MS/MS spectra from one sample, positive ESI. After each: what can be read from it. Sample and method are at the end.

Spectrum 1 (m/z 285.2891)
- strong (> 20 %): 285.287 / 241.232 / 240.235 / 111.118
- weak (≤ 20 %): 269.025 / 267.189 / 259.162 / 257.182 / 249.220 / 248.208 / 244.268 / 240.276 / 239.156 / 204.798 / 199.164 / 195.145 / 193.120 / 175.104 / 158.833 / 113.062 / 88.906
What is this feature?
Ion formula C17H37N2O+; adduct and structure open. A better scan would help confirm this. Much of the strong signal is not assigned to this ion. RT 293 s.

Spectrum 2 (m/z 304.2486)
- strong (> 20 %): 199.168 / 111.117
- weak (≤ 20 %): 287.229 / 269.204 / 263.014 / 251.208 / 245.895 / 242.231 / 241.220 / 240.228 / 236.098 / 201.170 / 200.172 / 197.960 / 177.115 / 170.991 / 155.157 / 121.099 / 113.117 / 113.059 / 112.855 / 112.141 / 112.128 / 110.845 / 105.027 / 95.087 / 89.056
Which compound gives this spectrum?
Best ion formula, uncertain: C16H34NO4+. (p = 0.66). RT 290 s.
Annotated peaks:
  m/z 111.117 C8H15+ (loss of C8H19NO4)
  m/z 113.059 C6H9O2+ (loss of C10H25NO2)
  m/z 199.168 C12H23O2+ (loss of C4H11NO2)
Ranked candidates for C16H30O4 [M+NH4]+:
  2,2,4-Trimethyl-1,3-pentadienol diisobutyrate, CC(C)C(=O)OCC(C)(C)C(OC(=O)C(C)C)C(C)C (30%)
  none of these (70%)

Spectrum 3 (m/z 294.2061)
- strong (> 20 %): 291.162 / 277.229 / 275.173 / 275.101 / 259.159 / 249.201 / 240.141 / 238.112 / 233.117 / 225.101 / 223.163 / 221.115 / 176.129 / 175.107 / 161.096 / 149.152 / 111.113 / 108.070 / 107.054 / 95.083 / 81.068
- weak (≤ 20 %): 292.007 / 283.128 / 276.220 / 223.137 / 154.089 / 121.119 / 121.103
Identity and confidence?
Best ion formula, uncertain: C17H28NO3+. Much of the strong signal is not assigned to this ion. RT 293 s.

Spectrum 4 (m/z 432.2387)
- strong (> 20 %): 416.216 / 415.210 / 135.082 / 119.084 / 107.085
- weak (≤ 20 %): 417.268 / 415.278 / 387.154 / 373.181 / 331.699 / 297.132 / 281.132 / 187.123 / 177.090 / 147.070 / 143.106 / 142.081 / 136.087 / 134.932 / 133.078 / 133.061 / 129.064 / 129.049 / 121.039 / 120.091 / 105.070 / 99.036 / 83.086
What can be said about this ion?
Ion formula C24H34NO6+; adduct and structure open. A better scan would help confirm this. Much of the strong signal is not assigned to this ion. RT 321 s.

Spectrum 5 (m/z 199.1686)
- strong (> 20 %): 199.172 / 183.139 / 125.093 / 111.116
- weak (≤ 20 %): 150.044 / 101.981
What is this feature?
Ion C12H23O2+, likely [M+H]+ of C12H22O2; structure open. (p = 0.73). RT 311 s.
Annotated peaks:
  m/z 111.116 C8H15+ (loss of C4H8O2)
  m/z 183.139 C11H19O2+ (loss of CH4)
Ranked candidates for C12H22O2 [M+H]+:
  1-Octen-3-yl butyrate, C=CC(CCCCC)OC(=O)CCC (25%)
  none of these (75%)

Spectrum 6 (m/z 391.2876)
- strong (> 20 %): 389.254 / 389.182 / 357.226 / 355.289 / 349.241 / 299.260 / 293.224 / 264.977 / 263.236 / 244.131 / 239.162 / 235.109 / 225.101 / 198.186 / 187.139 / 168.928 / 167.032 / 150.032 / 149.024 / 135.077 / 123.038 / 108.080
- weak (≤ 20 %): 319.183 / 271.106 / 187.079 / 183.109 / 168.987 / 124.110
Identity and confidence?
Best ion formula, uncertain: C24H39O4+. A better scan would help confirm this. Much of the strong signal is not assigned to this ion. RT 319 s.

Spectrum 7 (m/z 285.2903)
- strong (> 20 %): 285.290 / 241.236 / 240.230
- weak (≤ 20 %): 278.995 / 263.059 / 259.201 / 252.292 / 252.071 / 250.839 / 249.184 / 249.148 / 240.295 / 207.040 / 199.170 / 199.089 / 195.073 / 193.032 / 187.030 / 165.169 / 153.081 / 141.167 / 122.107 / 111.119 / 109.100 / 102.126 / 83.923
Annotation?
Best ion formula, uncertain: C17H37N2O+. RT 292 s.

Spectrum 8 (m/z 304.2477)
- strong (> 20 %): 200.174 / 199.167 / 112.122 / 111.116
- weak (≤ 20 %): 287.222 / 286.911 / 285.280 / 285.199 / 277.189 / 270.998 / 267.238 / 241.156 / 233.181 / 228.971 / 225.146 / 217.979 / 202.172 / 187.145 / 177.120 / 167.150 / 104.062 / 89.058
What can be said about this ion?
Best ion formula, uncertain: C16H34NO4+. (p = 0.53). RT 324 s.
Annotated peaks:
  m/z 111.116 C8H15+ (loss of C8H19NO4)
  m/z 199.167 C12H23O2+ (loss of C4H11NO2)
  m/z 287.222 C16H31O4+ (loss of NH3)
Ranked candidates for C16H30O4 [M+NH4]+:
  2,2,4-Trimethyl-1,3-pentadienol diisobutyrate, CC(C)C(=O)OCC(C)(C)C(OC(=O)C(C)C)C(C)C (30%)
  none of these (70%)

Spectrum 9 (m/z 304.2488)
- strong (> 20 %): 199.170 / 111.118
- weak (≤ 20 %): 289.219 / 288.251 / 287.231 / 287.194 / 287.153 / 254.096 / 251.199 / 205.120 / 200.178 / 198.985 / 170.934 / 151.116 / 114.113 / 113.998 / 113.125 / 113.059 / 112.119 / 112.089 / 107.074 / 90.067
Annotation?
Small ions: 111.118 C8H15+. Candidate ion formulas, none certain: C16H34NO4+, score 0.46. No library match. RT 323 s.

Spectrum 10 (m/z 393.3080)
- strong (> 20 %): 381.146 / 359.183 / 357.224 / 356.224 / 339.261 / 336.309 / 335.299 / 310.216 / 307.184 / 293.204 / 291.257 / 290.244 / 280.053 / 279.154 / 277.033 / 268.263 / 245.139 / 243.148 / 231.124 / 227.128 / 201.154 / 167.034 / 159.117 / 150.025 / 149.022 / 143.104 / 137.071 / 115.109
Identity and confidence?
Ion formula C21H42N2NaO3+; adduct and structure open. Another ion of the same compound would help confirm this. Much of the strong signal is not assigned to this ion. RT 324 s.

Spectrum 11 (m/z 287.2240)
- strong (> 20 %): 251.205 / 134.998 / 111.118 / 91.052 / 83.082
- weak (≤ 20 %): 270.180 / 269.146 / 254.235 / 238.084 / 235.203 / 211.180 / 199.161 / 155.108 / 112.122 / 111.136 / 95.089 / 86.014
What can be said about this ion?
Best ion formula, uncertain: C16H31O4+. A better scan would help confirm this. Much of the strong signal is not assigned to this ion. RT 303 s.

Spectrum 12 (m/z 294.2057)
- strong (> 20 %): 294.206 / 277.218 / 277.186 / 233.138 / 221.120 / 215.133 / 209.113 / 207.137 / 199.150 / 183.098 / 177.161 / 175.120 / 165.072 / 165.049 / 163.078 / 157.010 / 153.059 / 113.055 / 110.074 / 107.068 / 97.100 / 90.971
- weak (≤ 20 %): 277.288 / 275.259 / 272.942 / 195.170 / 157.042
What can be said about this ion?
Best ion formula, uncertain: C17H28NO3+. Much of the strong signal is not assigned to this ion. RT 301 s.

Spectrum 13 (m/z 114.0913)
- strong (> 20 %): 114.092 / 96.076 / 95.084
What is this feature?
Ion formula C6H12NO+; adduct and structure open. A better scan would help confirm this. RT 326 s.

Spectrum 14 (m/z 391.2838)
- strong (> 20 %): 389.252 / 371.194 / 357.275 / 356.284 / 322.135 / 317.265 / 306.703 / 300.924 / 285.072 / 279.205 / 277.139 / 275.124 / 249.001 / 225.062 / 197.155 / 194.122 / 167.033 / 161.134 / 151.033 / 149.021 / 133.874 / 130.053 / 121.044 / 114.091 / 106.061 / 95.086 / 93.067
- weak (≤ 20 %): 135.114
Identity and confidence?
Best ion formula, uncertain: C24H39O4+. Much of the strong signal is not assigned to this ion. RT 316 s.

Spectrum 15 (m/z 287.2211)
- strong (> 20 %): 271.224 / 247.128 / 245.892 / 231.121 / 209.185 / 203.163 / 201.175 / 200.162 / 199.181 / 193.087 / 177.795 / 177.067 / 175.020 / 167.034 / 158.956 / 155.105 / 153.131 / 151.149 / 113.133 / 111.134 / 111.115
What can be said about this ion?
Small ions: 113.133 C8H17+, 111.115 C8H15+. No confident formula. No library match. RT 283 s.

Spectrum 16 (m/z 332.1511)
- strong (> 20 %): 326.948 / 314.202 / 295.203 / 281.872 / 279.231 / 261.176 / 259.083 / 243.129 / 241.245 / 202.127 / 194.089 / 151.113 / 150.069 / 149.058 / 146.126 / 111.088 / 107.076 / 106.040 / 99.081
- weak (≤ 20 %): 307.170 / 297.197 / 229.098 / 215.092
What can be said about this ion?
Best ion formula, uncertain: C18H22NO5+. A better scan would help confirm this. Much of the strong signal is not assigned to this ion. RT 285 s.

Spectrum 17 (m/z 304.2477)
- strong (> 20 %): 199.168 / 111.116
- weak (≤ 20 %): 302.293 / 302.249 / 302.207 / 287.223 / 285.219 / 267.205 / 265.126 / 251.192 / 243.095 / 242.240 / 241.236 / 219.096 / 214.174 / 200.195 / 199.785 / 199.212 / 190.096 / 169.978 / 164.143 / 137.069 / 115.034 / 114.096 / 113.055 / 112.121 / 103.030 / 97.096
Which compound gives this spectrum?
Best ion formula, uncertain: C16H34NO4+. (p = 0.66). RT 291 s.
Annotated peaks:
  m/z 111.116 C8H15+ (loss of C8H19NO4)
  m/z 164.143 C11H18N+ (loss of C5H16O4)
  m/z 199.168 C12H23O2+ (loss of C4H11NO2)
  m/z 287.223 C16H31O4+ (loss of NH3)
Ranked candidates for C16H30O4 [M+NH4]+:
  2,2,4-Trimethyl-1,3-pentadienol diisobutyrate, CC(C)C(=O)OCC(C)(C)C(OC(=O)C(C)C)C(C)C (30%)
  2,4,4-trimethylpentane-1,3-diyl bis(2-methylpropanoate), CC(C)C(=O)OCC(C)C(OC(=O)C(C)C)C(C)(C)C (4%)
  none of these (66%)

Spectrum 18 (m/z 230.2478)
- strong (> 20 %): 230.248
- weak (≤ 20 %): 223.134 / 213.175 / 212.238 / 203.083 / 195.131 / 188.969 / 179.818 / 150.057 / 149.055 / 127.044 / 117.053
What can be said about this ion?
Best ion formula, uncertain: C14H32NO+. A better scan would help confirm this. RT 311 s.

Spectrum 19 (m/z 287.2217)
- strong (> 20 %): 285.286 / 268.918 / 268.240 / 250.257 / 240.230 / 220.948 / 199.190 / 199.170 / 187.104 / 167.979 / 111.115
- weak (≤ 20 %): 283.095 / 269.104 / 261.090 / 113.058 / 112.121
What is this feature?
Best ion formula, uncertain: C16H31O4+. Much of the strong signal is not assigned to this ion. RT 304 s.

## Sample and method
Organism: Homo sapiens
Mass spectrometer: maXis
Study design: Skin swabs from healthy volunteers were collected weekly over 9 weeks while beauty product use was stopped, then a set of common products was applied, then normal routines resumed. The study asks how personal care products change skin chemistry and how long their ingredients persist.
Time: week 3.5
Material: skin swab, Foot
Clinical group: healthy
Method: C18 positive ESI, maXis Q-TOF
Treatment: no beauty products
Data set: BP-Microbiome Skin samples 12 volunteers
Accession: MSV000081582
